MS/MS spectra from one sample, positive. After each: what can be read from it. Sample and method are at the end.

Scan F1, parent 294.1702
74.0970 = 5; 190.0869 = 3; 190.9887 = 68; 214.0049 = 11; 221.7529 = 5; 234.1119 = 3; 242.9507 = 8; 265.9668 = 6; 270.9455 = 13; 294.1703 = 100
Tentative composition C16H24NO4+. Another ion of the same compound would help confirm this. RT 62 s.

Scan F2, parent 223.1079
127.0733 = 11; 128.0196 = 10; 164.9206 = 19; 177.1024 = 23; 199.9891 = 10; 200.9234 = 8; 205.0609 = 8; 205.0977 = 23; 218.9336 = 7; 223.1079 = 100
Tentative composition C11H15N2O3+. RT 62 s.

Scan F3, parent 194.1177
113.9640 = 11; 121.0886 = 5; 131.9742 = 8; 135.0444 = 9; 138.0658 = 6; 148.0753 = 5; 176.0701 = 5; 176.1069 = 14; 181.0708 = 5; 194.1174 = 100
Tentative composition C11H16NO2+. RT 63 s.

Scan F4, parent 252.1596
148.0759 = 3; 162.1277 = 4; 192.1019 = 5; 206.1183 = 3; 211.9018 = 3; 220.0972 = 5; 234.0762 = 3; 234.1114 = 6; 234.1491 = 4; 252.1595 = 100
Composition C14H22NO3+; not identified further. A better scan would help confirm this. RT 63 s.
Annotated peaks: m/z 148.0759 C9H10NO+ | m/z 162.1277 C11H16N+ loss of C3H6O3 | m/z 192.1019 C11H14NO2+ loss of C3H8O | m/z 206.1183 C12H16NO2+ loss of C2H6O | m/z 234.1491 C14H20NO2+ loss of H2O | m/z 252.1595 C14H22NO3+ precursor

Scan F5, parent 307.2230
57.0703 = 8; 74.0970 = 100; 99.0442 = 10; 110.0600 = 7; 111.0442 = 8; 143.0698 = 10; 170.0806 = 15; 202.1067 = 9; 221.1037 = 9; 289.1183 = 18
Low-mass fragments fit 99.0442 C5H7O2+, 74.0970 C4H12N+, 57.0703 C4H9+. Candidate ion formulas, none certain: C14H31N2O5+ (score 0.12, explains 36%). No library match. RT 67 s.

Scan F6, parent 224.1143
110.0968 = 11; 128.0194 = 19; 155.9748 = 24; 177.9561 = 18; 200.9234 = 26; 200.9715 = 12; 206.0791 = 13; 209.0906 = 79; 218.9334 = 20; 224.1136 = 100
Tentative composition C9H14N5O2+. A better scan would help confirm this. RT 68 s.

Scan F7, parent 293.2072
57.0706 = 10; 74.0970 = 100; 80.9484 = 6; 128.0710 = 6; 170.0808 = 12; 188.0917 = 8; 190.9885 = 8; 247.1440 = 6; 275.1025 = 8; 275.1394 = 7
Low-mass fragments fit 74.0970 C4H12N+. Candidate ion formulas, none certain: C13H29N2O5+ (score 0.08, explains 26%). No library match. RT 68 s.

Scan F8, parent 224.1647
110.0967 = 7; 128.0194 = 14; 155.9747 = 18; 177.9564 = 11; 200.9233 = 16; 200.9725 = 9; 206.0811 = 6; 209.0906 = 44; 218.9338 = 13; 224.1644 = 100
Tentative composition C13H22NO2+. A better scan would help confirm this. RT 68 s.

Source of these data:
Source given for the study: environmental samples
Mass spectrometer: Q Exactive
Preparation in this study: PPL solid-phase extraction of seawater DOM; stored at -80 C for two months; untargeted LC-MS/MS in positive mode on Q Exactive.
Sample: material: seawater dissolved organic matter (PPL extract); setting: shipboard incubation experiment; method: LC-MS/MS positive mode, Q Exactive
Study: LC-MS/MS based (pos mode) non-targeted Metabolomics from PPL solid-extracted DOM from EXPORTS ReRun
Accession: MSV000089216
